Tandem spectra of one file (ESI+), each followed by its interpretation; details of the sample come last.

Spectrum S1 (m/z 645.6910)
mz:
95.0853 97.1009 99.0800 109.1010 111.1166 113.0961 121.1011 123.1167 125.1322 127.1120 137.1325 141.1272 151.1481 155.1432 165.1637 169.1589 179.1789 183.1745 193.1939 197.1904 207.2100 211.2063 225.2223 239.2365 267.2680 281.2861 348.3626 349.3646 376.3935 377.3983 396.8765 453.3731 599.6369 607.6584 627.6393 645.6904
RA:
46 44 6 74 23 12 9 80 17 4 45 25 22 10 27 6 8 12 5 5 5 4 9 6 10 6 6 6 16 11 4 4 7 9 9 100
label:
[C7H11+] [C7H13+] [C6H11O+] [C8H13+] [C8H15+] [C7H13O+] [C9H13+] [C9H15+] [C9H17+] [C8H15O+] [C10H17+] [C9H17O+] [C11H19+] [C10H19O+] [C12H21+] [C11H21O+] [C13H23+] [C12H23O+] [C14H25+] [C13H25O+] [C15H27+] [C14H27O+] [C15H29O+] [C16H31O+] [C18H35O+] - - - - - - - - - - [precursor]
Interpretation: Ion formula probably C45H89O+. RT = 71.2 min

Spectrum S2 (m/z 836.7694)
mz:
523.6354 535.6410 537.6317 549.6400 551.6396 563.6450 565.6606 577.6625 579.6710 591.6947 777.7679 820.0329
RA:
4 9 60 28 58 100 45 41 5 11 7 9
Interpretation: Ion formula C52H102NO6+; adduct and structure open. A better scan would help confirm this. RT = 71.0 min

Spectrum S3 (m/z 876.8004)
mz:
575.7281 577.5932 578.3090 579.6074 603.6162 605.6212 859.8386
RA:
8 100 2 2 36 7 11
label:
- [C39H77O2+] - - - - -
Interpretation: C55H106NO6+; most likely C55H102O6 as [M+NH4]+. No structure assigned. Likely class: Glycerolipids. A better scan would help confirm this. RT = 71.4 min

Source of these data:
Sample origin: Homo sapiens
Mass spectrometer: LTQ Orbitrap Velos
Study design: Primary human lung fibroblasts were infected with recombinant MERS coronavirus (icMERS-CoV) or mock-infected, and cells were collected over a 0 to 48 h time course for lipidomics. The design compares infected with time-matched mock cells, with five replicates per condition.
Time: 0 h
Method: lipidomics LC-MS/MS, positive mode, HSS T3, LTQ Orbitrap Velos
Treatment: mock infection (no virus)
Material: primary lung fibroblasts
Title: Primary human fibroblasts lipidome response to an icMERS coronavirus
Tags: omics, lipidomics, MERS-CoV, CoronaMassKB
